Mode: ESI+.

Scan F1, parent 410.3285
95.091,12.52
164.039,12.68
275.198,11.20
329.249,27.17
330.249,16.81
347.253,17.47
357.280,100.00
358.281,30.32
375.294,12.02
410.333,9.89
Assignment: Best ion formula, uncertain: C24H44NO4+. Class: Steroids and steroid derivatives. (p = 0.86). Elutes at 6.9 min.
Candidates for C24H40O4 [M+NH4]+, with the chance of each: Hyodeoxycholic acid, CC(CCC(=O)O)C1CCC2C3CC(O)C4CC(O)CCC4(C)C3CCC12C: 0.06; CC(CC(O)C(=O)O)C1CCC2C3CCC4CC(O)CCC4(C)C3CCC12C: 0.03; ChenoDeoxyCholic acid, CC(CCC(=O)O)C1CCC2C3C(O)CC4CC(O)CCC4(C)C3CCC12C: 0.03; other: 0.88
Peak assignments: 357.280 C24H37O2+ (2 H2O + NH3 lost); 329.249 C22H33O2+ (C2H11NO2 lost)

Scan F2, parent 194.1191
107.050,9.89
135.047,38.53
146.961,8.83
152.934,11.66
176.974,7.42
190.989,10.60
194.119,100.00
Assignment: Composition C11H16NO2+; not identified further. This scan alone may not settle the call. Elutes at 7.0 min.

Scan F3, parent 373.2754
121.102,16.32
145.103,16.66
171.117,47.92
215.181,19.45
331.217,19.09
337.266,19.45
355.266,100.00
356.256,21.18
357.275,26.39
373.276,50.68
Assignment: Best ion formula, uncertain: C24H37O3+. (p = 0.59). Elutes at 6.5 min.
Peak assignments: 373.276 precursor; 355.266 C24H35O2+ (H2O lost); 215.181 C16H23+; 171.117 C13H15+; 121.102 C9H13+

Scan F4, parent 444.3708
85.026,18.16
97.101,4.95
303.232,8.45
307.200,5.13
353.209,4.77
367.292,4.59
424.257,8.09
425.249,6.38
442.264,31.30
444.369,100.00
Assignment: Best ion formula, uncertain: C25H50NO5+. This scan alone may not settle the call. Elutes at 6.6 min.

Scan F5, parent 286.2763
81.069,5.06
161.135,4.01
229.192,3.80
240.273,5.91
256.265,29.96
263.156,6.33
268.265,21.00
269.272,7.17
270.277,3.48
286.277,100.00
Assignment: Best ion formula, uncertain: C17H36NO2+. (p = 0.61). Elutes at 6.9 min.
Peak assignments: 286.277 precursor; 268.265 C17H34NO+ (H2O lost); 256.265 C16H34NO+ (CH2O lost); 81.069 C6H9+

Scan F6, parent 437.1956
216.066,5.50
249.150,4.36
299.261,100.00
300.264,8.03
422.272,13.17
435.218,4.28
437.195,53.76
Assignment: Best ion formula, uncertain: C24H30NaO6+. This ion alone may not settle the call. Some main peaks are unassigned, so the spectrum may be mixed. Elutes at 7.0 min.

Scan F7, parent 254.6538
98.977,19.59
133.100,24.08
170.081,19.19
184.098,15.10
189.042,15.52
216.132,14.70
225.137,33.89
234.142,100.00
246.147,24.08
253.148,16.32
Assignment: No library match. No formula scored well. Elutes at 6.8 min.

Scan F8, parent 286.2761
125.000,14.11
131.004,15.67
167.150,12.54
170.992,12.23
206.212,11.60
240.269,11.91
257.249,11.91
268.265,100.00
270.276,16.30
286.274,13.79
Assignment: Best ion formula, uncertain: C17H36NO2+. (p = 0.62). Elutes at 6.6 min.
Peak assignments: 286.274 precursor; 268.265 C17H34NO+ (H2O lost); 257.249 C16H33O2+ (CH3N lost); 240.269 C16H34N+ (CH2O2 lost)

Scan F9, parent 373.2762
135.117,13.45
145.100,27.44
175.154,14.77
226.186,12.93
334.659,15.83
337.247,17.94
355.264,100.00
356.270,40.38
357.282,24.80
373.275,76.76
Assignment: Best ion formula, uncertain: C24H37O3+. (p = 0.81). Elutes at 6.5 min.
Peak assignments: 373.275 precursor; 355.264 C24H35O2+ (H2O lost); 145.100 C11H13+; 135.117 C10H15+

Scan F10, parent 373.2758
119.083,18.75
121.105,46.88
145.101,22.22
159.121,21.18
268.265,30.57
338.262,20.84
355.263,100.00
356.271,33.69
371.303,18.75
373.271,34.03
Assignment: Best ion formula, uncertain: C24H37O3+. Elutes at 6.5 min.

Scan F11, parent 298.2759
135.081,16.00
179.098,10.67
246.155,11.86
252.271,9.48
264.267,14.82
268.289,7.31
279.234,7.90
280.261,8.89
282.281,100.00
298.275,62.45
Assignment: Best ion formula, uncertain: C18H36NO2+. Elutes at 6.9 min.

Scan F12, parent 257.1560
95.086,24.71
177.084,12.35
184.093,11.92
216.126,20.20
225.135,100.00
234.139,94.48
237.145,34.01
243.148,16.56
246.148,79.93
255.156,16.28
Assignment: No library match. No formula scored well. Low-mass fragments fit 95.086 C7H11+. Elutes at 6.8 min.

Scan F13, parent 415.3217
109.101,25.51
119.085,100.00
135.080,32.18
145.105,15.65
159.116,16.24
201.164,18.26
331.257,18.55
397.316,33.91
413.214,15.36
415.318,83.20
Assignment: Best ion formula, uncertain: C27H43O3+. (p = 0.75). Elutes at 7.1 min.
Peak assignments: 415.318 precursor; 201.164 C15H21+; 159.116 C12H15+; 135.080 C9H11O+; 119.085 C9H11+; 109.101 C8H13+

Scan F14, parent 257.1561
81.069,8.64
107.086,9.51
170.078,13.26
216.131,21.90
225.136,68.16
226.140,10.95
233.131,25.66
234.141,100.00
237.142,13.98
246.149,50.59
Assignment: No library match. No formula scored well. Low-mass fragments fit 107.086 C8H11+. Elutes at 6.8 min.

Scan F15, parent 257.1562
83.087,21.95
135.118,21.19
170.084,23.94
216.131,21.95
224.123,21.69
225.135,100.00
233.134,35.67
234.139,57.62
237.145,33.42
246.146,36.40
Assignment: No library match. No formula scored well. Low-mass fragments fit 135.118 C10H15+, 83.087 C6H11+. Elutes at 6.8 min.

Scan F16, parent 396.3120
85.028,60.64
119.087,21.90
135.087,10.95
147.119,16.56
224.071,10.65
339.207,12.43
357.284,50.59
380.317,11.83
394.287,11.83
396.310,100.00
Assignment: Best ion formula, uncertain: C23H42NO4+. Elutes at 6.9 min.

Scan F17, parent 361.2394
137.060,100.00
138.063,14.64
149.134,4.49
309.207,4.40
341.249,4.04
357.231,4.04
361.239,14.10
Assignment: Best ion formula, uncertain: C22H33O4+. (p = 0.59). Elutes at 7.0 min.
Peak assignments: 361.239 precursor; 309.207 C18H29O4+ (C4H4 lost); 149.134 C11H17+; 137.060 C8H9O2+

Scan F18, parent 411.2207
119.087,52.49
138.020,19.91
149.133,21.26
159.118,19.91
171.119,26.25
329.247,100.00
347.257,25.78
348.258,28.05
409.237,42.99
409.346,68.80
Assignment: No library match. No formula scored well. Low-mass fragments fit 149.133 C11H17+. Elutes at 7.1 min.

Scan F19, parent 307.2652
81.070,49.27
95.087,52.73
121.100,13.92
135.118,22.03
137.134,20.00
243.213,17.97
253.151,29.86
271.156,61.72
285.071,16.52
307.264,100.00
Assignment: Best ion formula, uncertain: C20H35O2+. Elutes at 6.9 min.

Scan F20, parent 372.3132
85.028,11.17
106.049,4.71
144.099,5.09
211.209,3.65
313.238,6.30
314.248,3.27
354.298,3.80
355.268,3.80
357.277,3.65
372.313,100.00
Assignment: Composition C21H42NO4+; not identified further. This scan alone may not settle the call. Elutes at 7.1 min.

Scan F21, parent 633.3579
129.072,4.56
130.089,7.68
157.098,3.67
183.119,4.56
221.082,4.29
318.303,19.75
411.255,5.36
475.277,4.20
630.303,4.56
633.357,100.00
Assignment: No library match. No formula scored well. Elutes at 6.7 min.

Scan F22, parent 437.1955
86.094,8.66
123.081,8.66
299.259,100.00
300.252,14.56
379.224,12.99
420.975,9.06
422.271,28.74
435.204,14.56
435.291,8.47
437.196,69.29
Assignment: Best ion formula, uncertain: C24H30NaO6+. This ion alone may not settle the call. Some main peaks are unassigned, so the spectrum may be mixed. Elutes at 7.0 min.

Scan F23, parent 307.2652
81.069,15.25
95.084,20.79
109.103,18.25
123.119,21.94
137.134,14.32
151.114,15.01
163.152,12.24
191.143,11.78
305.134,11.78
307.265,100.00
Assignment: Best ion formula, uncertain: C20H35O2+. Elutes at 7.0 min.

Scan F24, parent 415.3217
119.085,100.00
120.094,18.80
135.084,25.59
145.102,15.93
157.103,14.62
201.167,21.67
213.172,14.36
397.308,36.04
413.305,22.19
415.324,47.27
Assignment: Best ion formula, uncertain: C27H43O3+. (p = 0.81). Elutes at 7.1 min.
Peak assignments: 415.324 precursor; 397.308 C27H41O2+ (H2O lost); 145.102 C11H13+; 119.085 C9H11+

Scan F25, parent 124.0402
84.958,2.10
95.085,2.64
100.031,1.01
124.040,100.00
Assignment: Best ion formula, uncertain: C6H6NO2+. Elutes at 6.5 min.

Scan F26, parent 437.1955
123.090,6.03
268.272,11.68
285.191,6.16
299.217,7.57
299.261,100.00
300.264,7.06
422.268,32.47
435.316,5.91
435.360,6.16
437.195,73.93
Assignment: Best ion formula, uncertain: C24H30NaO6+. This ion alone may not settle the call. Some main peaks are unassigned, so the spectrum may be mixed. Elutes at 7.0 min.

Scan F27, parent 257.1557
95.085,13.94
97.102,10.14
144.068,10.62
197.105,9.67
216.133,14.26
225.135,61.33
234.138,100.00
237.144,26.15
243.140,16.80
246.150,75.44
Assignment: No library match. No formula scored well. Low-mass fragments fit 97.102 C7H13+. Elutes at 6.9 min.

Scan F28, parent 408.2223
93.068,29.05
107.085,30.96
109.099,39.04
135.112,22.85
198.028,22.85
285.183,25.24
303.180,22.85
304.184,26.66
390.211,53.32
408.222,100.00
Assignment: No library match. No formula scored well. Precursor loses H2O to 390.211. Elutes at 6.5 min.

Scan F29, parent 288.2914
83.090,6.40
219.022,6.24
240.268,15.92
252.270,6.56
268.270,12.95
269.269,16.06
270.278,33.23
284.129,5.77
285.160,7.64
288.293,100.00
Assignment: Best ion formula, uncertain: C17H38NO2+. Elutes at 6.6 min.

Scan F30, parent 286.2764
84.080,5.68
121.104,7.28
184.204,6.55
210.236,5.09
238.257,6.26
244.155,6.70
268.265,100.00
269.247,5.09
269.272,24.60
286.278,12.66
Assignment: Ion C17H36NO2+, likely [M+H]+ of C17H35NO2; structure open. (p = 0.83). Elutes at 6.6 min.
Peak assignments: 269.247 C17H33O2+ (NH3 lost); 268.265 C17H34NO+ (H2O lost); 184.204 C12H26N+; 84.080 C5H10N+

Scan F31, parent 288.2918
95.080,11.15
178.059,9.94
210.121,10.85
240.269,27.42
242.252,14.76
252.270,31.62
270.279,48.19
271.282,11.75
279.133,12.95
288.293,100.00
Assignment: Best ion formula, uncertain: C17H38NO2+. Elutes at 6.7 min.

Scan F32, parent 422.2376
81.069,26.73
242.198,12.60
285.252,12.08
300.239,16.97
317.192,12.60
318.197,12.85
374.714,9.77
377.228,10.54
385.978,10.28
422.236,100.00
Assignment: Best ion formula, uncertain: C23H36NO4S+. This scan alone may not settle the call. Elutes at 6.5 min.

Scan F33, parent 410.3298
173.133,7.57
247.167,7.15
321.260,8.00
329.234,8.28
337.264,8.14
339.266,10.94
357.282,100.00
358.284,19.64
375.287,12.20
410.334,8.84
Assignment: Best ion formula, uncertain: C24H44NO4+. Class: Steroids and steroid derivatives. (p = 0.86). Elutes at 6.9 min.
Peak assignments: 375.287 C24H39O3+ (H2O + NH3 lost); 357.282 C24H37O2+ (2 H2O + NH3 lost); 339.266 C24H35O+ (H9NO3 lost); 321.260 C24H33+ (H11NO4 lost); 173.133 C13H17+

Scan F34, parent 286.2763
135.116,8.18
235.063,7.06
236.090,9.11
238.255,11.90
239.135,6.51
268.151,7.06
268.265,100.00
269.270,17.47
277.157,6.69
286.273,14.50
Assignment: [M+H]+ of C17H35NO2; a weak lead is 1-aminoheptadec-3-ene-1,2-diol, CCCCCCCCCCCCCC=CC(O)C(N)O or something close to it. (p = 0.51). Elutes at 6.5 min.
Peak assignments: 286.273 precursor; 268.265 C17H34NO+ (H2O lost); 238.255 C16H32N+ (CH4O2 lost); 135.116 C10H15+

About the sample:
Source: Mus musculus
Mass spectrometer: maXis
Run details: method: reverse phase C18, ESI positive, maXis Impact HD; strain: C57Bl/6; time: 6 months; antibiotics: none; extract: ethanol-water (9:1); health: NASH, obese, no b or t cells; material: feces; treatment: high-fat diet
Dataset: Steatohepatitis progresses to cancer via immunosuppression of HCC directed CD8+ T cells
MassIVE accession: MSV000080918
